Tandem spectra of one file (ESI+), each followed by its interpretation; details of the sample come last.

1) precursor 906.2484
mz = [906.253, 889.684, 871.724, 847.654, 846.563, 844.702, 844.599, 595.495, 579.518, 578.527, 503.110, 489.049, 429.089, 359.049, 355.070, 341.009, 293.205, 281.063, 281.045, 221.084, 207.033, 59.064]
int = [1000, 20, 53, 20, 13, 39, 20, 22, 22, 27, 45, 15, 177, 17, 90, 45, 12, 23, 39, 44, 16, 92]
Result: Reads as siloxane background ion. A better scan would help confirm this. Confidence 0.93. Retention time: 9.5 min.

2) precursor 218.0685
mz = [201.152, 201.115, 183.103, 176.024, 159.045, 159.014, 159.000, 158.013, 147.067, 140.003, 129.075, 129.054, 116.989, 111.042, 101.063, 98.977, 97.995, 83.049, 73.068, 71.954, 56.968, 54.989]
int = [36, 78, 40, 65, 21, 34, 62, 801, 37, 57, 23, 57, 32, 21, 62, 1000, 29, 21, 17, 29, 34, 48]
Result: Likely calcium adduct ion: CaC7H16NO4+. Confidence 0.62. Retention time: 9.2 min.

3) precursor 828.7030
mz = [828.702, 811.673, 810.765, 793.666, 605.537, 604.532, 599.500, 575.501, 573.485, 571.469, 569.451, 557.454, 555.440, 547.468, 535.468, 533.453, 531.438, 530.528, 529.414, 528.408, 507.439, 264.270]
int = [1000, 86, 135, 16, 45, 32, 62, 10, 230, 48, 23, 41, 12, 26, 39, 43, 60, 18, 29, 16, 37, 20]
label = ["C52H94NO6+ (precursor)", "", "", "", "C38H71NO4+•", "C38H70NO4+", "C39H67O4+", "C37H67O4+", "C37H65O4+", "C37H63O4+", "", "C36H61O4+", "C36H59O4+", "", "", "", "C34H59O4+", "C36H68NO+", "C33H55NO4+•", "C33H54NO4+", "C32H59O4+", "C18H34N+"]
Result: Tentative composition C52H94NO6+. Confidence 0.87. Retention time: 9.7 min.

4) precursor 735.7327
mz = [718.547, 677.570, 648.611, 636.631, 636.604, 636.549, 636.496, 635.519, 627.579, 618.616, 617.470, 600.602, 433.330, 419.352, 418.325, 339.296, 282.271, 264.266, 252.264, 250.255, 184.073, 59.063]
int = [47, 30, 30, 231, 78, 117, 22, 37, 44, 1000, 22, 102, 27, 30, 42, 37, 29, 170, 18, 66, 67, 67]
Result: Ranked ion formulas (unconfirmed): C47H95N2O3+ (31% of fragment height). Retention time: 8.8 min.

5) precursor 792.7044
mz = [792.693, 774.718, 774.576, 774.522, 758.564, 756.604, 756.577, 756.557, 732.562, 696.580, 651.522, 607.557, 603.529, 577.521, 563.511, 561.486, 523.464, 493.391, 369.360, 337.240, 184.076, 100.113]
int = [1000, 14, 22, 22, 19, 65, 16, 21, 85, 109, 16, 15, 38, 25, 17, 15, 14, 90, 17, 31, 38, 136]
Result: Tentative composition C49H94NO6+. Retention time: 9.3 min.

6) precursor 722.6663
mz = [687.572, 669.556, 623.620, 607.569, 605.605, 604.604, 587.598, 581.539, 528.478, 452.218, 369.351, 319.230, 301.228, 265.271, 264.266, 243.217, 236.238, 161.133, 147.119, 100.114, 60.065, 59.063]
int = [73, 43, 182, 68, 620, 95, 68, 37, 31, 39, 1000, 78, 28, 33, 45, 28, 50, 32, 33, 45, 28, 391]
label = ["", "", "", "C39H75O4+", "C44H77+", "C40H78NO2+", "", "", "", "", "C27H45+", "", "", "", "", "", "C16H30N+", "", "", "", "", ""]
Result: Tentative composition C45H88NO5+. Confidence 0.57. Retention time: 8.6 min.

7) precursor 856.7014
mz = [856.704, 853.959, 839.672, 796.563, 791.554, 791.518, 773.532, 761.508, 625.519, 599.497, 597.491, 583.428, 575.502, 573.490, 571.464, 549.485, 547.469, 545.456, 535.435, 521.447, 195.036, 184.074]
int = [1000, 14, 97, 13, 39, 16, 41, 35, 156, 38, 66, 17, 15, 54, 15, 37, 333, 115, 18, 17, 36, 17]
label = ["C53H94NO7+ (precursor)", "", "C53H91O7+ (NH3 lost)", "", "", "", "", "", "C41H69O4+", "", "C39H65O4+", "", "C37H67O4+", "C37H65O4+", "", "C35H65O4+", "C35H63O4+", "C35H61O4+", "C33H59O5+", "", "", ""]
Result: Tentative composition C53H94NO7+. Retention time: 9.3 min.

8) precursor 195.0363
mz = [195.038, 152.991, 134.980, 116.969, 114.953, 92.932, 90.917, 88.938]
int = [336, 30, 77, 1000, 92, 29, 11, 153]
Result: Reads as inorganic or metal-containing ion. Confidence 0.80. Retention time: 8.6 min.

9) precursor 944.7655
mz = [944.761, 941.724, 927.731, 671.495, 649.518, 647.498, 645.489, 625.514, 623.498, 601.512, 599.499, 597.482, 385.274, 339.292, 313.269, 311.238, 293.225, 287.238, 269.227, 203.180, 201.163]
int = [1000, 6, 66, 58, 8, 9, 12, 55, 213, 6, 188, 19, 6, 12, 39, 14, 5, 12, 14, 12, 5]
label = ["C59H103NNaO6+ (precursor)", "", "", "", "", "C41H68NaO4+", "C41H66NaO4+", "C39H70NaO4+", "C39H68NaO4+", "", "C37H68NaO4+", "C37H66NaO4+", "", "", "", "C22H31O+", "", "C20H31O+", "C20H29+", "C15H23+", ""]
Result: Tentative composition C59H103NNaO6+. This ion alone may not settle the call. Confidence 0.73. Retention time: 10.1 min.

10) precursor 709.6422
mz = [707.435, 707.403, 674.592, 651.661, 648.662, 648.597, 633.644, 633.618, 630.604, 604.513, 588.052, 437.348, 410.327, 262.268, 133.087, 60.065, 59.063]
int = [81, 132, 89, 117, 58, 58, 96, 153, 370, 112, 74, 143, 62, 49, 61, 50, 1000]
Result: Tentative composition C43H85N2O5+. This ion alone may not settle the call. Retention time: 8.7 min.

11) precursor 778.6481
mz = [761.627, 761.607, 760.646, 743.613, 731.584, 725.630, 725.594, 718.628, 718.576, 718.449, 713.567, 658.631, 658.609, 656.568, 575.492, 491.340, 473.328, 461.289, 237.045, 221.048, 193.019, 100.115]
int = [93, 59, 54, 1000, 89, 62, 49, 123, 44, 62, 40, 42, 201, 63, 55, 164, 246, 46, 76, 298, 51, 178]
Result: Precursor loses H2O + NH3 to 743.613, C2H4O2 to 718.628. Retention time: 8.7 min.

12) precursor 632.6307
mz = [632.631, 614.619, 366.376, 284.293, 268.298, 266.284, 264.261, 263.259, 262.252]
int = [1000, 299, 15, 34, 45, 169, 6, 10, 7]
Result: Ion formula C42H82NO2+; adduct and structure open. This ion alone may not settle the call. Retention time: 8.7 min.

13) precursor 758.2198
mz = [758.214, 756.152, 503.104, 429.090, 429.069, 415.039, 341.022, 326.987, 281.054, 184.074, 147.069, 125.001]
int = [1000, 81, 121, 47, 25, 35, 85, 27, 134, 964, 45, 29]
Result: Reads as siloxane background ion. A better scan would help confirm this. Confidence 0.93. Retention time: 8.7 min.

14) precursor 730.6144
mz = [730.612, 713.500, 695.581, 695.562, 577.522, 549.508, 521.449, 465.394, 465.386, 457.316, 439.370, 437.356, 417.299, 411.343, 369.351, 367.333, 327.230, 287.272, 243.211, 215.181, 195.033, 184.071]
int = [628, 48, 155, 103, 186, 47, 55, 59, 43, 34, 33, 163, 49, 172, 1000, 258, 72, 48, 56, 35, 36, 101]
label = ["C49H80NO3+ (precursor)", "", "C49H75O2+ (H2O + NH3 lost)", "", "C40H67NO+•", "", "", "", "", "", "", "", "", "", "C27H45+", "", "C22H31O2+", "C21H35+", "C18H27+", "", "", ""]
Result: Likely the lipid CE 22:6;O (C49H76O3, [M+NH4]+). A better scan would help confirm this. Confidence 0.70. Retention time: 9.2 min.

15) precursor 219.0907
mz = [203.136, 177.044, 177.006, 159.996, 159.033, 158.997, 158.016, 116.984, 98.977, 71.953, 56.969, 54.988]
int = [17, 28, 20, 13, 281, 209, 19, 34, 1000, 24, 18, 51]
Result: Reads as metal adduct ion. Confidence 0.71. Retention time: 8.9 min.

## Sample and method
Sample origin: Homo sapiens
Method: QTOF positive mode
Clinical group: treatment-resistant depression
Time: baseline before first ECT
Treatment: electroconvulsive therapy
Material: blood plasma
Study: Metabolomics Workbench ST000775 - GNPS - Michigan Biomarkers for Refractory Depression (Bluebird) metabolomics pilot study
